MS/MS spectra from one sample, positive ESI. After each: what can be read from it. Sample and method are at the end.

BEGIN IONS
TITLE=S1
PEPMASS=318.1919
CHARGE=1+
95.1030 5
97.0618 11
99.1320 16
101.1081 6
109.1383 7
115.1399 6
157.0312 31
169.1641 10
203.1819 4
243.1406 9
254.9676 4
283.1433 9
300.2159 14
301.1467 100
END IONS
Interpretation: Composition C15H28NO6+; not identified further. A better scan would help confirm this. Much of the strong signal is not assigned to this ion. Retention 0.2 min.

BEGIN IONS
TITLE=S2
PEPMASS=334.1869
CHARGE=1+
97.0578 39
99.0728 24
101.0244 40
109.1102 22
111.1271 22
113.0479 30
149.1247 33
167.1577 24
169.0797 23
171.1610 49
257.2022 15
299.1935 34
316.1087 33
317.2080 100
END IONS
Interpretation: Fragments with one fitting formula: 171.1610 C8H19N4+. Retention 0.3 min.

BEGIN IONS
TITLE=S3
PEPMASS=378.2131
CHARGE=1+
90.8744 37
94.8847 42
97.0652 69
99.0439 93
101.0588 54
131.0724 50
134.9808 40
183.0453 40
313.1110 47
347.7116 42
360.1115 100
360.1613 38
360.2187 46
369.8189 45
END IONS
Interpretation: Best ion formula, uncertain: C17H32NO8+. The call may need more than this one scan. Retention 0.3 min.

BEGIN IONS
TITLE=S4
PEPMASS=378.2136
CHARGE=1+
97.0648 93 C6H9O+
99.0443 100 C5H7O2+
112.8615 42
113.0605 47 C6H9O2+
115.0755 47 C6H11O2+
119.8501 36
174.9255 41
284.1581 39
360.1082 52
END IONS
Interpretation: Best ion formula, uncertain: C17H32NO8+. A better scan would help confirm this. Estimated probability 0.66. Retention 0.5 min.

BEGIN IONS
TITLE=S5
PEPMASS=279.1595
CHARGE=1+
107.0858 8 C8H11+
109.1015 9 C8H13+
111.0443 10 C6H7O2+
123.0807 9 C8H11O+
137.0958 10 C9H13O+
149.0240 38 C8H5O3+
191.1061 7 C12H15O2+
221.1164 10
233.1182 10 C14H17O3+
243.1380 7 C16H19O2+
261.1107 8
261.1492 15 C16H21O3+
261.1849 12
279.1583 100 C16H23O4+ precursor
END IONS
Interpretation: Ion C16H23O4+, likely [M+H]+ of C16H22O4; structure open. Estimated probability 0.82. Retention 0.6 min.

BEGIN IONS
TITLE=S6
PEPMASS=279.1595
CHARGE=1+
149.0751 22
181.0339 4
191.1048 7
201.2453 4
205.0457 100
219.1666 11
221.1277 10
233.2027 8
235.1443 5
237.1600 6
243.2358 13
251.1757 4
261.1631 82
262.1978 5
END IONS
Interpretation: Composition C16H23O4+; not identified further. A better scan would help confirm this. Much of the strong signal is not assigned to this ion. Retention 0.6 min.

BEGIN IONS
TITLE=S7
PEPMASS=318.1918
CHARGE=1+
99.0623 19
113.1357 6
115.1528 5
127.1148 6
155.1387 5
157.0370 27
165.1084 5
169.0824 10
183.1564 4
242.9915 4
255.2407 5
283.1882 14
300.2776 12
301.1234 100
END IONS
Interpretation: Composition C15H28NO6+; not identified further. A better scan would help confirm this. Much of the strong signal is not assigned to this ion. Retention 0.6 min.

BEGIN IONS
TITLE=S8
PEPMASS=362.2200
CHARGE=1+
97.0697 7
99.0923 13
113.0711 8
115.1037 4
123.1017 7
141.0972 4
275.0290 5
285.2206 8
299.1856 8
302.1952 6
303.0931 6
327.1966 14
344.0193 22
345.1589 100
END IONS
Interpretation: Fragments with one fitting formula: 113.0711 C5H9N2O+, 99.0923 C5H11N2+. Retention 0.6 min.

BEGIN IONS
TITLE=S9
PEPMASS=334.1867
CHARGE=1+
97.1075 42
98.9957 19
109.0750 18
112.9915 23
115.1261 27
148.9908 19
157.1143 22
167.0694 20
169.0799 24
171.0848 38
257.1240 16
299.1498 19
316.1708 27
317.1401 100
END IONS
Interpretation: Mass differences fit H2O + NH3 to 299.1498. Retention 0.7 min.

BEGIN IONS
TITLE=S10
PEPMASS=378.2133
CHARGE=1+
97.0646 74 C6H9O+
99.0441 100 C5H7O2+
101.0598 46 C5H9O2+
115.0752 52 C6H11O2+
123.0619 34
141.0903 45 C8H13O2+
142.0995 39
201.2435 32
360.1121 58
360.2203 35
371.2654 33
END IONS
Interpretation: Best ion formula, uncertain: C17H32NO8+. A better scan would help confirm this. Estimated probability 0.71. Retention 0.7 min.

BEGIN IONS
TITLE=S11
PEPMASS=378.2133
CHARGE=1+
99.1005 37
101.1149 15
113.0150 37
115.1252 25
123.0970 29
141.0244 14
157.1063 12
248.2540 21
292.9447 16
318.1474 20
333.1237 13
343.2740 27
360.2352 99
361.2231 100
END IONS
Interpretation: Best ion formula, uncertain: C17H32NO8+. A better scan would help confirm this. Much of the strong signal is not assigned to this ion. Retention 0.8 min.

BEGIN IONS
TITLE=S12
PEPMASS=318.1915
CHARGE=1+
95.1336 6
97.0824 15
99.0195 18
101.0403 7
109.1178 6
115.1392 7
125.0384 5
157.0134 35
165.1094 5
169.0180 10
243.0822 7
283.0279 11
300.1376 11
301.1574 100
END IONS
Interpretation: Composition C15H28NO6+; not identified further. A better scan would help confirm this. Much of the strong signal is not assigned to this ion. Retention 0.8 min.

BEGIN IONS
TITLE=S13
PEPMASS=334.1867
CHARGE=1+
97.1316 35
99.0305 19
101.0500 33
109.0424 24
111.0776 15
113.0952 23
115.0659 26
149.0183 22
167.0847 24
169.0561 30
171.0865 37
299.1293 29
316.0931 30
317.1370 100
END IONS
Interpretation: Unknown. Retention 0.9 min.

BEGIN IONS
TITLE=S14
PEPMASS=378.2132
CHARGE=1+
97.0646 69 C6H9O+
99.0441 100 C5H7O2+
101.0597 45 C5H9O2+
113.0597 48 C6H9O2+
115.0755 43 C6H11O2+
123.0805 63 C8H11O+
135.0801 32 C9H11O+
141.0914 66 C8H13O2+
142.0993 40
267.9573 33
288.1170 43
302.7698 34
354.9233 50
360.1110 59
END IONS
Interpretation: Best ion formula, uncertain: C17H32NO8+. The call may need more than this one scan. Estimated probability 0.53. Retention 0.9 min.

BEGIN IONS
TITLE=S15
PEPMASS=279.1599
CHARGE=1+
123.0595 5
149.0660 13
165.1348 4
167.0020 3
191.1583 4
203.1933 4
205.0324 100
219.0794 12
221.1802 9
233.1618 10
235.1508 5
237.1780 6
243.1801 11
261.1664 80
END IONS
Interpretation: Best ion formula, uncertain: C16H23O4+. A better scan would help confirm this. Much of the strong signal is not assigned to this ion. Retention 1.0 min.

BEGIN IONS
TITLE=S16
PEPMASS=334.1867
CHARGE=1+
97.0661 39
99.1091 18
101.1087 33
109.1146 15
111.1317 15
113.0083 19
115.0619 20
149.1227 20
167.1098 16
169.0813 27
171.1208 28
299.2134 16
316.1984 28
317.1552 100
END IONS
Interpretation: Best ion formula, uncertain: C15H28NO7+. The call may need more than this one scan. Retention 1.1 min.

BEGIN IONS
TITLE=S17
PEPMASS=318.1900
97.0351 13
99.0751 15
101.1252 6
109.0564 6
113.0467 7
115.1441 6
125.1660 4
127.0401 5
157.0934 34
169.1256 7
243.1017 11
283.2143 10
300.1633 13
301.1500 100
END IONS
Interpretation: Composition C15H28NO6+; not identified further. A better scan would help confirm this. Retention 1.2 min.

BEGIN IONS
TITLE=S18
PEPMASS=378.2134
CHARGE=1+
97.0654 51 C6H9O+
99.0439 100 C5H7O2+
101.0600 47 C5H9O2+
111.0790 33
113.0593 48 C6H9O2+
115.0750 43 C6H11O2+
127.9418 27
128.1603 33
141.0907 31 C8H13O2+
191.2028 29
253.7814 25
256.7523 31
347.7292 30
360.1891 30
END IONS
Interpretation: Best ion formula, uncertain: C17H32NO8+. A better scan would help confirm this. Estimated probability 0.56. Retention 1.2 min.

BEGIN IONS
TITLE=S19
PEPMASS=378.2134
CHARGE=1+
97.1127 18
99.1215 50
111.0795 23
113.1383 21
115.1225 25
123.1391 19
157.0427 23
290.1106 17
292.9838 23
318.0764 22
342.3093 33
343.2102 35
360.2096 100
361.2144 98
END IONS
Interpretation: Best ion formula, uncertain: C17H32NO8+. A better scan would help confirm this. Much of the strong signal is not assigned to this ion. Retention 1.2 min.

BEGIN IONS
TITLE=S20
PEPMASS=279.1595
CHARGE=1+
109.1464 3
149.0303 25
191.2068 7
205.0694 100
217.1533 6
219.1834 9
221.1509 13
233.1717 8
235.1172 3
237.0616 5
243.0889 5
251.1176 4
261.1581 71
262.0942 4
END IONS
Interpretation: Composition C16H23O4+; not identified further. A better scan would help confirm this. Much of the strong signal is not assigned to this ion. Retention 1.2 min.

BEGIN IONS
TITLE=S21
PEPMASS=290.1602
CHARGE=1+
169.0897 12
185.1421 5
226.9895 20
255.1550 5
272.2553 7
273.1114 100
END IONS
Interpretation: Composition C13H24NO6+; not identified further. A better scan would help confirm this. Much of the strong signal is not assigned to this ion. Retention 1.3 min.

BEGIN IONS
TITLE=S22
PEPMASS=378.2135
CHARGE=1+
97.0646 76 C6H9O+
99.0442 84 C5H7O2+
111.0395 48
115.0752 100 C6H11O2+
123.0804 58 C8H11O+
139.0763 55 C8H11O2+
141.0905 68 C8H13O2+
142.0993 49
168.1412 50
190.9349 46
255.0038 53
293.3642 46
337.1952 48
360.1199 68
END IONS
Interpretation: Best ion formula, uncertain: C17H32NO8+. A better scan would help confirm this. Estimated probability 0.63. Retention 1.4 min.

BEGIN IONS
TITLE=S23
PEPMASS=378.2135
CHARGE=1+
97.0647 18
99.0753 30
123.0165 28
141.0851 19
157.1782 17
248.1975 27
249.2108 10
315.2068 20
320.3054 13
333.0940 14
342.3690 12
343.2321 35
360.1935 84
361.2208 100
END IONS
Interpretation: Best ion formula, uncertain: C17H32NO8+. A better scan would help confirm this. Much of the strong signal is not assigned to this ion. Retention 1.4 min.

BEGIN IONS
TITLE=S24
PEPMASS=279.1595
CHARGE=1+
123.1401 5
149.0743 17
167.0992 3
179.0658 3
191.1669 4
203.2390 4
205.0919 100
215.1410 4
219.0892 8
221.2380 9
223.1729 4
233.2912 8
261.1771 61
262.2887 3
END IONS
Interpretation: Best ion formula, uncertain: C16H23O4+. A better scan would help confirm this. Much of the strong signal is not assigned to this ion. Retention 1.4 min.

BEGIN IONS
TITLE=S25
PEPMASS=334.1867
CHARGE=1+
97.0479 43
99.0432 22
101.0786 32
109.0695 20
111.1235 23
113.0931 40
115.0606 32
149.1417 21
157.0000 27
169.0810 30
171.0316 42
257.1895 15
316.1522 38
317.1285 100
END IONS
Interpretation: Not annotated. Retention 1.5 min.

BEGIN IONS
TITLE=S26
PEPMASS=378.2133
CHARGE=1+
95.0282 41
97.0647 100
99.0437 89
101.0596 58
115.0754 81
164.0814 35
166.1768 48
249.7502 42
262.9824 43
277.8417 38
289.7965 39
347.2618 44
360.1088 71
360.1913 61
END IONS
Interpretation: Best ion formula, uncertain: C17H32NO8+. A better scan would help confirm this. Retention 1.6 min.

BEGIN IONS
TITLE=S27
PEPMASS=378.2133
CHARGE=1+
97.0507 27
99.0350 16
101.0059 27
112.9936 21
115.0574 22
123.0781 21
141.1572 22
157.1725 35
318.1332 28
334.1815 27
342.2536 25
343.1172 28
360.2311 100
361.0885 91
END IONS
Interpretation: Best ion formula, uncertain: C17H32NO8+. A better scan would help confirm this. Retention 1.6 min.

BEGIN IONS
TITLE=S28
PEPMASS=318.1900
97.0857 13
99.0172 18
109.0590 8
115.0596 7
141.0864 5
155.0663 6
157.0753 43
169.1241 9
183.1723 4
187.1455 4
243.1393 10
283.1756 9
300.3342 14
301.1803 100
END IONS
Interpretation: Composition C15H28NO6+; not identified further. A better scan would help confirm this. Much of the strong signal is not assigned to this ion. Retention 1.7 min.

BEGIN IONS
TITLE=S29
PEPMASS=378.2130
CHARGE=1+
97.0648 89 C6H9O+
99.0442 100 C5H7O2+
101.0596 51 C5H9O2+
113.0597 74 C6H9O2+
115.0757 50 C6H11O2+
123.0802 46 C8H11O+
131.0713 41 C6H11O3+
141.0927 60
150.8254 33
166.1587 33 C11H20N+
192.9194 30
206.2071 31
END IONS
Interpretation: Best ion formula, uncertain: C18H28N5O4+. A better scan would help confirm this. Estimated probability 0.72. Retention 1.8 min.

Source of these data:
Instrument: LTQ Velos ETD
Study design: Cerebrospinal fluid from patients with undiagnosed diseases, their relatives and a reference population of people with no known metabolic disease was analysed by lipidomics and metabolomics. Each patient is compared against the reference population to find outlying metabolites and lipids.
Run type: pooled QC
Method: LC-MS/MS lipidomics, positive mode
Data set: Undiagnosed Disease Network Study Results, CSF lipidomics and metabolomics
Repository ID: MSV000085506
